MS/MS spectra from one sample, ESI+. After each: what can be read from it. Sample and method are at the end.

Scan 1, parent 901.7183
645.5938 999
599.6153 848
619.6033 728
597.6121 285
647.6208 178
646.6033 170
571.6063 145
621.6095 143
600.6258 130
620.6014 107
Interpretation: The ion is C57H98NaO6+. A better scan would help confirm this. tR 70.0 min.

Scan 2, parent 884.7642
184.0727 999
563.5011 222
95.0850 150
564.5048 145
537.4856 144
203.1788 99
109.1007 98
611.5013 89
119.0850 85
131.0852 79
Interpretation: Low-mass fragments fit 131.0852 C10H11+, 119.0850 C9H11+, 109.1007 C8H13+, 95.0850 C7H11+. Formula: undetermined. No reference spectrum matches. tR 70.1 min.

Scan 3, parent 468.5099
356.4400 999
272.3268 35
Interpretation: The ion is C31H66NO+. A better scan would help confirm this. tR 70.2 min.

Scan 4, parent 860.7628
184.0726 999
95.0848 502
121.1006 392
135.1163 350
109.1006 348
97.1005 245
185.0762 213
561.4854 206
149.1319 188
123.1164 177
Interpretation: Low-mass fragments fit 149.1319 C11H17+, 135.1163 C10H15+, 123.1164 C9H15+, 121.1006 C9H13+, 109.1006 C8H13+, 97.1005 C7H13+, 95.0848 C7H11+. Formula: undetermined. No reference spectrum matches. tR 70.2 min.

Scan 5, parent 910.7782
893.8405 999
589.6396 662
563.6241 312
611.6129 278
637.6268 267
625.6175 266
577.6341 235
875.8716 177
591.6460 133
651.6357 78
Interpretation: Tentative composition C58H104NO6+. A better scan would help confirm this. tR 70.3 min.

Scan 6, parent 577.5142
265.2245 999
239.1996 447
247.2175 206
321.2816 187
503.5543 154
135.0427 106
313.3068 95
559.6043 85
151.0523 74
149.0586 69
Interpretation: Assigned ions: 239.1996 C15H27O2+, 135.0427 C8H7O2+. Tentative composition C37H69O4+. tR 70.3 min.

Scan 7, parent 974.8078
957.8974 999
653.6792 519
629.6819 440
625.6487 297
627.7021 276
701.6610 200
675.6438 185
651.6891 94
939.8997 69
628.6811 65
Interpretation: Peaks explained: 701.6610 C43H89O6+, 653.6792 C43H89O3+, 625.6487 C41H85O3+. Tentative composition C63H108NO6+. Class: Glycerolipids. (p = 0.68). tR 70.4 min.

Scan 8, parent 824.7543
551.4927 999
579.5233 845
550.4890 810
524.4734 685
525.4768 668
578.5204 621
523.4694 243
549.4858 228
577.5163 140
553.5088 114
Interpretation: Formula: undetermined. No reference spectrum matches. tR 70.4 min.

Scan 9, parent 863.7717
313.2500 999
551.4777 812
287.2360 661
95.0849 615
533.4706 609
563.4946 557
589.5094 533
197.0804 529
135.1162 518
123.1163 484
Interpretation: Low-mass fragments fit 135.1162 C10H15+, 123.1163 C9H15+, 95.0849 C7H11+. Formula: undetermined. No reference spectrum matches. tR 70.4 min.

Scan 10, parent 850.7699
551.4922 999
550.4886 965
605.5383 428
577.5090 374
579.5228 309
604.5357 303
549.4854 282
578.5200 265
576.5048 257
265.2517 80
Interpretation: Tentative composition C53H102NO6+. What was isolated is the M+2 isotope of that ion. tR 70.4 min.

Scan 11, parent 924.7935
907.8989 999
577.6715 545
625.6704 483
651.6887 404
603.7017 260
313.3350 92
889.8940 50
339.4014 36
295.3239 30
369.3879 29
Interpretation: Tentative composition C59H106NO6+. tR 70.5 min.

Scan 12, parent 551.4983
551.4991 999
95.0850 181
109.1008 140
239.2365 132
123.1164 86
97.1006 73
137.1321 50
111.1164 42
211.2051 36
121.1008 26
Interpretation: Tentative composition C35H67O4+. A better scan would help confirm this. (p = 0.83). tR 70.5 min.

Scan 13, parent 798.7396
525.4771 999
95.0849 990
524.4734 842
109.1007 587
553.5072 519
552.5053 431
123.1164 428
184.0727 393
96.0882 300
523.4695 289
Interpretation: Low-mass fragments fit 123.1164 C9H15+, 109.1007 C8H13+, 95.0849 C7H11+. Formula: undetermined. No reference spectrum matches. tR 70.5 min.

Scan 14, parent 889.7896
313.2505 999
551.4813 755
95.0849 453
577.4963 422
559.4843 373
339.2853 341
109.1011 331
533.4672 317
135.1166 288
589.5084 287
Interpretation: Low-mass fragments fit 135.1166 C10H15+, 109.1011 C8H13+, 95.0849 C7H11+. Formula: undetermined. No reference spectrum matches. tR 70.5 min.

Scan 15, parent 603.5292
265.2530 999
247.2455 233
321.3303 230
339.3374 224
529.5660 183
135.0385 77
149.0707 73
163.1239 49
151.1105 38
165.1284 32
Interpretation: Tentative composition C39H71O4+. tR 70.6 min.

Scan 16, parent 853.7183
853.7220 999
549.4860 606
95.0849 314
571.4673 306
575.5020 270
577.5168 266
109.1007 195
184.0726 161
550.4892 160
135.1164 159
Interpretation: Tentative composition C53H98NaO6+. tR 70.6 min.

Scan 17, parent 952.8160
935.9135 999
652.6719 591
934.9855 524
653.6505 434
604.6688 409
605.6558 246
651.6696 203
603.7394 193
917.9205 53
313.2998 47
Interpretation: Tentative composition C61H108NO6+. What was isolated is the M+2 isotope of that ion. tR 70.6 min.

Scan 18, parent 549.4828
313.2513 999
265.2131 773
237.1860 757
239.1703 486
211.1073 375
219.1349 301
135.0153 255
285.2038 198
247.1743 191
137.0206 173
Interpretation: The ion is C35H65O4+. A better scan would help confirm this. tR 70.7 min.

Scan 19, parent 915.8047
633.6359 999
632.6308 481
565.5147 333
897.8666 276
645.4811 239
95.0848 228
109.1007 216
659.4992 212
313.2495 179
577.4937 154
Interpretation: Tentative composition C57H107N2O6+. This ion alone may not settle the call. tR 70.7 min.

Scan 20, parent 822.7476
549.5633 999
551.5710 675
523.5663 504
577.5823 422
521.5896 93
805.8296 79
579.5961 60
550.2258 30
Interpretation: Tentative composition C51H100NO6+. A better scan would help confirm this. tR 70.7 min.

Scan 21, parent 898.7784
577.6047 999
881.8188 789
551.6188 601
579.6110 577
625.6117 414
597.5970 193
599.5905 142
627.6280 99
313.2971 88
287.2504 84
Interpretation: Tentative composition C57H104NO6+. A better scan would help confirm this. tR 70.7 min.

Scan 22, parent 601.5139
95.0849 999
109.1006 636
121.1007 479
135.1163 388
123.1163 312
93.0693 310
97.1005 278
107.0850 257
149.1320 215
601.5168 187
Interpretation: Main product ions: 109.1006 C8H13+, 95.0849 C7H11+. Tentative composition C39H69O4+. (p = 0.85). tR 70.8 min.

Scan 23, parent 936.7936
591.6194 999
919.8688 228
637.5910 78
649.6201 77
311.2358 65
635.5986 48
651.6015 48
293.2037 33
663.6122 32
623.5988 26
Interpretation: The ion is C60H106NO6+. A better scan would help confirm this. tR 70.8 min.

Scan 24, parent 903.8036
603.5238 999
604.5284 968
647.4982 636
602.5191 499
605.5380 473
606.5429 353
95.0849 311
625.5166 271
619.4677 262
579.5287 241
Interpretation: The ion is C56H107N2O6+. This ion alone may not settle the call. (p = 0.95). tR 70.8 min.

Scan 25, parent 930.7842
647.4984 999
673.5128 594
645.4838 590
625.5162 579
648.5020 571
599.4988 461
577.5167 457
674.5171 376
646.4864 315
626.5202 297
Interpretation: Formula: undetermined. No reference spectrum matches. tR 70.8 min.

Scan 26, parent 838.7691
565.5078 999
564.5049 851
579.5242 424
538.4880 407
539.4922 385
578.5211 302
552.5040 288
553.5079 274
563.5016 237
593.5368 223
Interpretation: Formula: undetermined. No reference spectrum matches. tR 70.9 min.

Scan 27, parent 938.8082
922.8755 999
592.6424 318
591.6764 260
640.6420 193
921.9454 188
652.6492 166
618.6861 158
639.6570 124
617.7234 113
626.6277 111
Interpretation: Tentative composition C60H108NO6+. tR 70.9 min.

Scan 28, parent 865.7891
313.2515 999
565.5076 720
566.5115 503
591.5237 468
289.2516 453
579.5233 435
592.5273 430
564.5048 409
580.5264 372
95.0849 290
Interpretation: Tentative composition C53H105N2O6+. This ion alone may not settle the call. (p = 0.69). tR 71.0 min.

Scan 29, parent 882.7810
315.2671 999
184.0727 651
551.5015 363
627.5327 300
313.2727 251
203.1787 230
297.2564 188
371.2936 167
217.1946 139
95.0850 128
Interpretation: Low-mass fragments fit 95.0850 C7H11+. Formula: undetermined. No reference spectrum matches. tR 71.1 min.

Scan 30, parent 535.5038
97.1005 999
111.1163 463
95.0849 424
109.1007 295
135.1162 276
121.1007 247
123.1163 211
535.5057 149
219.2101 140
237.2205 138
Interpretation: Peaks explained: 111.1163 C8H15+, 97.1005 C7H13+. Tentative composition C35H67O3+. (p = 0.58). tR 71.1 min.

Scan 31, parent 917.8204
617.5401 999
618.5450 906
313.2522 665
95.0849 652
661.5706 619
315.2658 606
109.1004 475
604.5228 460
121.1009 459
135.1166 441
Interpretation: Tentative composition C57H109N2O6+. A better scan would help confirm this. (p = 0.75). tR 71.2 min.
Chance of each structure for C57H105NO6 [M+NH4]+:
- [3-amino-2,3-di(octadec-9-enoyloxy)propyl] octadec-9-enoate, CCCCCCCCC=CCCCCCCCC(=O)OCC(OC(=O)CCCCCCCC=CCCCCCCCC)C(N)OC(=O)CCCCCCCC=CCCCCCCCC (0.16)
- something else (0.84)

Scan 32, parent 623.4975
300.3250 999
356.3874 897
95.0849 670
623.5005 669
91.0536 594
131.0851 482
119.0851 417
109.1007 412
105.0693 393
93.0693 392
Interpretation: Assigned ions: 131.0851 C10H11+, 119.0851 C9H11+, 109.1007 C8H13+, 105.0693 C8H9+, 95.0849 C7H11+, 91.0536 C7H7+. The ion is C41H67O4+. Class: Glycerolipids. (p = 0.98). tR 71.2 min.

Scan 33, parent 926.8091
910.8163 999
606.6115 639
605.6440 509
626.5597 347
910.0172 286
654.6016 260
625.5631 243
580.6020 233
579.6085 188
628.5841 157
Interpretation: Main product ions: 654.6016 C40H80NO5+, 580.6020 C38H78NO2+. Tentative composition C59H108NO6+. tR 71.2 min.

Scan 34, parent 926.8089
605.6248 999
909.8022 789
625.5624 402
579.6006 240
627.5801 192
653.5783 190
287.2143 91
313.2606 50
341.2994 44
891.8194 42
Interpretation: Tentative composition C59H108NO6+. tR 71.3 min.

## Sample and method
Species: Homo sapiens
Mass spectrometer: LTQ Orbitrap Velos
Preparation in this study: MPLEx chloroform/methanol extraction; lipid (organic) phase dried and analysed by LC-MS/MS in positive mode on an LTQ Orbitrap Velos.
Method: lipidomics, positive mode
Treatment: icMERS-CoV infection
Material: Calu-3 2B4 cells
Time: 24 hours
Title: Human Calu-3 cell lipidome response to an icMERS coronavirus
